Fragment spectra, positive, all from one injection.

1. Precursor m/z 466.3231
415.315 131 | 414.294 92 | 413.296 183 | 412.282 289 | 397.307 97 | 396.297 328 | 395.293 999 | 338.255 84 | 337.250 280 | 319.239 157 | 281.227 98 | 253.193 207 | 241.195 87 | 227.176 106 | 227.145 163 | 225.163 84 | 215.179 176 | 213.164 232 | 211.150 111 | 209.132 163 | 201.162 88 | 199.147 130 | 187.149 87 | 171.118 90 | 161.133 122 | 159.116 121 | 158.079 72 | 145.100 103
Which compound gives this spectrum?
By mass alone: 161.133 C12H17+. No confident formula. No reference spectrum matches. Observed at 5.6 min.

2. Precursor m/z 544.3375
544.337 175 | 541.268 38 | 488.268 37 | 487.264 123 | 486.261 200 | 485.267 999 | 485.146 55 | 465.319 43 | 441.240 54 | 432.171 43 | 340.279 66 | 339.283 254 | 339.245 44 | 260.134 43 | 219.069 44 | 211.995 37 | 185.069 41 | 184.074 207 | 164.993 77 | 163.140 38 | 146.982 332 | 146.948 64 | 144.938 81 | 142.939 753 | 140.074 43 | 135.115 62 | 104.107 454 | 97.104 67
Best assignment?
Likely the lipid LPC 20:4 (C28H50NO7P, [M+H]+). (p = 0.76). Observed at 6.1 min.
Peak assignments: 104.107 C5H14NO+; 146.948 C3O5P+; 441.240 C23H38O6P+; 485.267 C25H42O7P+ (C3H9N lost); 486.261 C24H41NO7P+ (C4H10 lost); 544.337 C28H51NO7P+ (precursor)

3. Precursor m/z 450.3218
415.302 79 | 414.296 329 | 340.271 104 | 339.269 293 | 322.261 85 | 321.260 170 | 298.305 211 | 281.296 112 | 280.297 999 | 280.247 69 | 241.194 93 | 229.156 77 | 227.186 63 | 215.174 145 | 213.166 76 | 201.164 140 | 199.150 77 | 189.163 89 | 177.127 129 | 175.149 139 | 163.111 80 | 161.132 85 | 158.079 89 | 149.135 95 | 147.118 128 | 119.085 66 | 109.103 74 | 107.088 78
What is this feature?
Ion formula C26H44NO5+; adduct and structure open. Observed at 6.3 min.

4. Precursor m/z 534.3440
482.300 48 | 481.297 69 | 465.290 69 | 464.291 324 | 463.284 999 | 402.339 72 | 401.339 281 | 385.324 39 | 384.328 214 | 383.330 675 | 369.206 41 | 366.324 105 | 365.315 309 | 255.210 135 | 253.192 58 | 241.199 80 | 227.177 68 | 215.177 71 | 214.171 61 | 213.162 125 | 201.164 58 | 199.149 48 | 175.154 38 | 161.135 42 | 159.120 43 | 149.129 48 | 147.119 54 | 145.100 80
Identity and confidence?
Best ion formula, uncertain: C27H52NO7S+. (p = 0.69). Observed at 5.5 min.
Peak assignments: 145.100 C11H13+; 159.120 C9H19S+; 161.135 C9H21S+; 199.149 C15H19+; 201.164 C15H21+; 213.162 C16H21+; 227.177 C17H23+; 241.199 C15H29S+; 255.210 C19H27+; 463.284 C27H43O4S+ (H9NO3 lost); 481.297 C27H45O5S+ (2 H2O + NH3 lost)

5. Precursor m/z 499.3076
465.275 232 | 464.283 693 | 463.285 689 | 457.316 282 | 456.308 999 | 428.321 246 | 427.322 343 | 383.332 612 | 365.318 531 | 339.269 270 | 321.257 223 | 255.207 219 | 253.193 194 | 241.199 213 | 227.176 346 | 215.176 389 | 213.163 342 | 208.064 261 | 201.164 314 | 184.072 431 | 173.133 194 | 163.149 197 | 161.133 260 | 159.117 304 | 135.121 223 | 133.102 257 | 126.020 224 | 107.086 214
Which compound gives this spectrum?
Precursor loses 2 H2O to 463.285. By mass alone: 173.133 C13H17+, 163.149 C12H19+, 161.133 C12H17+, 159.117 C12H15+, 133.102 C10H13+, 107.086 C8H11+. No confident formula. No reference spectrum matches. Observed at 5.5 min.

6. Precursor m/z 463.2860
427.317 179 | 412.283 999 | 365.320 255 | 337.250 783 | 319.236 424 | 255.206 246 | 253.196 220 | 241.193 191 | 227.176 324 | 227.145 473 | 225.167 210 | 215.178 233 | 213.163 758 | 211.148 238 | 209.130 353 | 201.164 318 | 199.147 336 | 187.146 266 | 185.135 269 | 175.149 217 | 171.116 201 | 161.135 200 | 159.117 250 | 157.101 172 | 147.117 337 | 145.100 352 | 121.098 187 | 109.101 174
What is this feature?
By mass alone: 159.117 C12H15+, 157.101 C12H13+, 147.117 C11H15+, 109.101 C8H13+. No confident formula. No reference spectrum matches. Observed at 5.5 min.

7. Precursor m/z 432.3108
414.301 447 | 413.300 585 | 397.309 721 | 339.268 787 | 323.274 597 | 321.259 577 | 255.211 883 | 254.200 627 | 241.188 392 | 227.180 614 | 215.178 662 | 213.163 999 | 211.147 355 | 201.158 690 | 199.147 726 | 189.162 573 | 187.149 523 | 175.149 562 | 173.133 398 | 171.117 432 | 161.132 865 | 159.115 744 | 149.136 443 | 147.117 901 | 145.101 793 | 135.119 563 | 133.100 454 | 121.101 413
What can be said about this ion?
Likely Glycoursodeoxycholic acid, CC(CCC(=O)NCC(=O)O)C1CCC2C3C(O)CC4CC(O)CCC4(C)C3CCC12C or a close isomer (C26H43NO5, [M+H-H2O]+). (p = 0.83). Observed at 5.9 min.
Peak assignments: 121.101 C9H13+; 133.100 C10H13+; 145.101 C11H13+; 147.117 C11H15+; 159.115 C12H15+; 161.132 C12H17+; 171.117 C13H15+; 173.133 C13H17+; 175.149 C13H19+; 187.149 C14H19+; 189.162 C14H21+; 199.147 C15H19+; 211.147 C16H19+; 213.163 C16H21+; 215.178 C16H23+; 227.180 C17H23+; 255.211 C19H27+; 321.259 C24H33+; 323.274 C24H35+; 339.268 C24H35O+ (C2H7NO3 lost); 414.301 C26H40NO3+ (H2O lost)
Ranked candidates: Glycoursodeoxycholic acid, CC(CCC(=O)NCC(=O)O)C1CCC2C3C(O)CC4CC(O)CCC4(C)C3CCC12C as [M+H-H2O]+ (0.18); CC(CCC(=O)NCC(=O)O)C1CCC2C3CC=C4CC(O)CCC4(C)C3CCC12C as [M+H]+ (0.06); Glycohyodeoxycholic acid, CC(CCC(=O)NCC(=O)O)C1CCC2C3CC(O)C4CC(O)CCC4(C)C3CCC12C as [M+H-H2O]+ (0.04); not listed (0.72)

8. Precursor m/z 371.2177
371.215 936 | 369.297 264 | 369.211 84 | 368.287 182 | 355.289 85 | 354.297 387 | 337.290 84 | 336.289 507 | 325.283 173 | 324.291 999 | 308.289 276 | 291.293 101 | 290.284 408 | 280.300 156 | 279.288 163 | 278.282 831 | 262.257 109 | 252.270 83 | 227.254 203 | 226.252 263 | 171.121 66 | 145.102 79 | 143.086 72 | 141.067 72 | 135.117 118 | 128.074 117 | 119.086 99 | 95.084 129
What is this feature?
By mass alone: 145.102 C11H13+, 143.086 C11H11+, 135.117 C10H15+, 119.086 C9H11+. No confident formula. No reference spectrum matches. Observed at 5.7 min.

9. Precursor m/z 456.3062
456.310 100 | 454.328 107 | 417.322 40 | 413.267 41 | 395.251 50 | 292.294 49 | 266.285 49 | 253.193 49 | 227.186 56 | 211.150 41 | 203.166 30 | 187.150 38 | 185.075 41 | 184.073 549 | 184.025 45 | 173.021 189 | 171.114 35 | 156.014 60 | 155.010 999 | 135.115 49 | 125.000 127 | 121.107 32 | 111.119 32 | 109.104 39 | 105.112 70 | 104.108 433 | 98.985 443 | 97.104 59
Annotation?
Likely formula C21H46NO7P ([M+H]+, ion C21H47NO7P+). (p = 0.83). Observed at 5.5 min.
Peak assignments: 98.985 H4O4P+; 104.108 C5H14NO+; 125.000 C2H6O4P+; 155.010 C3H8O5P+; 173.021 C3H10O6P+; 184.073 C5H15NO4P+; 253.193 C12H30O3P+; 266.285 C18H36N+; 413.267 C19H42O7P+ (C2H5N lost); 456.310 C21H47NO7P+ (precursor)
Ranked candidates for C21H46NO7P [M+H]+: CCCCCCCCCCCCCC(COCC(O)COP(=O)(O)OCCN)OC (0.17); not listed (0.83)

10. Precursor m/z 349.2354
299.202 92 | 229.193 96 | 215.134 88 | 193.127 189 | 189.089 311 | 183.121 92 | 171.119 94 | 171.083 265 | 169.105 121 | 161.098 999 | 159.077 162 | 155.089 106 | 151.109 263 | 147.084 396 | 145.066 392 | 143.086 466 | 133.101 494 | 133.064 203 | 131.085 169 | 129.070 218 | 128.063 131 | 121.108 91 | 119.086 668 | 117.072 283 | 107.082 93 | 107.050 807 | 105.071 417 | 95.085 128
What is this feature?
Likely formula C21H32O4 ([M+H]+, ion C21H33O4+). Observed at 5.6 min.

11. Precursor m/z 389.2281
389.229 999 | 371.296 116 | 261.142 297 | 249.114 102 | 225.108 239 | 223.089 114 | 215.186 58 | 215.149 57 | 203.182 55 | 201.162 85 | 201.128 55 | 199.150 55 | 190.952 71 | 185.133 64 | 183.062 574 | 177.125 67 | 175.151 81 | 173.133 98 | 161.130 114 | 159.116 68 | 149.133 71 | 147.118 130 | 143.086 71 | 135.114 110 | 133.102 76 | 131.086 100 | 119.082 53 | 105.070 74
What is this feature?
By mass alone: 173.133 C13H17+, 149.133 C11H17+, 147.118 C11H15+, 143.086 C11H11+, 133.102 C10H13+, 131.086 C10H11+, 105.070 C8H9+. No confident formula. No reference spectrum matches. Observed at 5.8 min.

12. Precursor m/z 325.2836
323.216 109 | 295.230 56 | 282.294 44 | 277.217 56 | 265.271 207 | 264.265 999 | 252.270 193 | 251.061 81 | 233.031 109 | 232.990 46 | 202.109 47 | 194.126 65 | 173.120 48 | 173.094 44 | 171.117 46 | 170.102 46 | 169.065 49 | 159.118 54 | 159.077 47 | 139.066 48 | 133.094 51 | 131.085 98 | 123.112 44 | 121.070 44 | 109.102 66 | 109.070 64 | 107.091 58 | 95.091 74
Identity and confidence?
Ion formula C19H37N2O2+; adduct and structure open. A better scan would help confirm this. Some main peaks are unassigned, so the spectrum may be mixed. Observed at 6.2 min.

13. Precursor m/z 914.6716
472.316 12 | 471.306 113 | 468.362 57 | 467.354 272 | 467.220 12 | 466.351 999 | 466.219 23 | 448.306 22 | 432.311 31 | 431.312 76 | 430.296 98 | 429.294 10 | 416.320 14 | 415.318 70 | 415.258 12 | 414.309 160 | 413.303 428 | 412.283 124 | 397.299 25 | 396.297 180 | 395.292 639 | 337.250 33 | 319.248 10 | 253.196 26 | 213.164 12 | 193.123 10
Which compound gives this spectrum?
Best ion formula, uncertain: C54H92NO10+. This ion alone may not settle the call. (p = 0.61). Observed at 5.6 min.
Peak assignments: 395.292 C27H39O2+; 412.283 C26H38NO3+; 413.303 C27H41O3+; 415.318 C27H43O3+; 430.296 C26H40NO4+; 431.312 C27H43O4+; 466.351 C27H48NO5+; 468.362 C34H46N+; 471.306 C36H39+

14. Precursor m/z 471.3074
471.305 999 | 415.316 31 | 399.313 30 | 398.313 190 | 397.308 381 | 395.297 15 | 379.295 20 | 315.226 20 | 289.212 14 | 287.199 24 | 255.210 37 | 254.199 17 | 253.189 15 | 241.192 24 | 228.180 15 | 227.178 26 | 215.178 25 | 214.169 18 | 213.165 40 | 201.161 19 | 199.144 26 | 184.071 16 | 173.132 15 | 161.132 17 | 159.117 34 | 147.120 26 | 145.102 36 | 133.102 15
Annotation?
Best ion formula, uncertain: C27H44NaO5+. This ion alone may not settle the call. (p = 0.70). Observed at 5.7 min.
Peak assignments: 145.102 C11H13+; 159.117 C12H15+; 161.132 C12H17+; 213.165 C16H21+; 255.210 C19H27+; 379.295 C25H40NaO+ (C2H4O4 lost); 397.308 C25H42NaO2+ (C2H2O3 lost); 415.316 C25H44NaO3+ (C2O2 lost); 471.305 C27H44NaO5+ (precursor)

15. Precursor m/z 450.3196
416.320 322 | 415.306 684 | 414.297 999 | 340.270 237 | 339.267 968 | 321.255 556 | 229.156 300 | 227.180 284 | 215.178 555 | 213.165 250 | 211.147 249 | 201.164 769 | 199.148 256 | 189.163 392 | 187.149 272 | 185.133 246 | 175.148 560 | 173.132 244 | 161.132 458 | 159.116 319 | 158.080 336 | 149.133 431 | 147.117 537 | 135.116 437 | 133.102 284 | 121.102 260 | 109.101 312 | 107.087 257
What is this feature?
Likely Glycoursodeoxycholic acid, CC(CCC(=O)NCC(=O)O)C1CCC2C3C(O)CC4CC(O)CCC4(C)C3CCC12C (C26H43NO5, [M+H]+). (p = 0.82). Observed at 5.7 min.
Peak assignments: 107.087 C8H11+; 109.101 C8H13+; 121.102 C9H13+; 133.102 C10H13+; 135.116 C10H15+; 147.117 C11H15+; 149.133 C11H17+; 158.080 C7H12NO3+ (*C(C)CCC(=O)NCC(=O)O); 159.116 C12H15+; 161.132 C12H17+; 173.132 C13H17+; 175.148 C13H19+; 185.133 C14H17+; 187.149 C14H19+; 189.163 C14H21+; 199.148 C15H19+; 201.164 C15H21+; 211.147 C16H19+; 213.165 C16H21+; 215.178 C16H23+; 227.180 C17H23+; 339.267 C24H35O+; 414.297 C26H40NO3+ (2 H2O lost)
Ranked candidates for C26H43NO5 [M+H]+: Glycoursodeoxycholic acid, CC(CCC(=O)NCC(=O)O)C1CCC2C3C(O)CC4CC(O)CCC4(C)C3CCC12C (0.82); glycodeoxycholic acid, CC(CCC(=O)NCC(=O)O)C1CCC2C3CCC4CC(O)CCC4(C)C3CC(O)C12C (0.03); not listed (0.15)

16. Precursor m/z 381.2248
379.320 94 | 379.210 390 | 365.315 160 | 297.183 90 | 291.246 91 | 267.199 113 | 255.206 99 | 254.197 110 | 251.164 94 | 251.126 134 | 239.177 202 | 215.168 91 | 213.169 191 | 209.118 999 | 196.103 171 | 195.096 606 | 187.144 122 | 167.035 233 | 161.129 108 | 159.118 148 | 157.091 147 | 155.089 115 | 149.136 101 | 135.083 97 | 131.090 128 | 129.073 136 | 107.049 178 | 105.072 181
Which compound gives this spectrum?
Best ion formula, uncertain: C21H33O6+. A better scan would help confirm this. Observed at 5.7 min.

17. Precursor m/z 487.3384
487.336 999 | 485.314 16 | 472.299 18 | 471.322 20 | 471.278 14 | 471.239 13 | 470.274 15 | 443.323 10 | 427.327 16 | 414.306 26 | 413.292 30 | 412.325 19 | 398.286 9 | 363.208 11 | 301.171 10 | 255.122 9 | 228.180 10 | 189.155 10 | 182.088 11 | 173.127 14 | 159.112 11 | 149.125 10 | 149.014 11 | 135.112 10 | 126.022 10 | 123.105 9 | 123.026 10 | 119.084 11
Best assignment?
Best ion formula, uncertain: C28H48NaO5+. A better scan would help confirm this. Observed at 5.9 min.

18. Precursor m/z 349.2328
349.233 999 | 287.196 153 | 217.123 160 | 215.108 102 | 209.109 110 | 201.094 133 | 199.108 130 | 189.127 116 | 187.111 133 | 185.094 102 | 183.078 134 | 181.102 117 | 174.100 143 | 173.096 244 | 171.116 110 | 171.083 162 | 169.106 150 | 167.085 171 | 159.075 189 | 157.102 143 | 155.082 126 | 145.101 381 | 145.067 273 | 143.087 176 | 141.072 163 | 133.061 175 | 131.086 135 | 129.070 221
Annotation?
By mass alone: 157.102 C12H13+, 145.101 C11H13+, 131.086 C10H11+, 129.070 C10H9+. No confident formula. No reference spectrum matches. Observed at 6.2 min.

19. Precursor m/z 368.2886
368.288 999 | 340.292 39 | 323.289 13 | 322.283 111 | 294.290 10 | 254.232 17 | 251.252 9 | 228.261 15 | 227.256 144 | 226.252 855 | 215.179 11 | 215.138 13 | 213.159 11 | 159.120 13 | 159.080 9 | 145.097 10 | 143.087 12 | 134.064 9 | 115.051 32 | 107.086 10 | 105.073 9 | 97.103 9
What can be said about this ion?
Precursor loses CH2O2 to 322.283. Candidate ion formulas, none certain: C20H38N3O3+ (54% of fragment height). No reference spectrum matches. Observed at 5.7 min.

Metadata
Source given for the study: animalia
Mass spectrometer: maXis
Preparation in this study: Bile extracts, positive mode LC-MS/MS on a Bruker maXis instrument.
Material: bile
Method: positive mode LC-MS/MS, maXis
Title: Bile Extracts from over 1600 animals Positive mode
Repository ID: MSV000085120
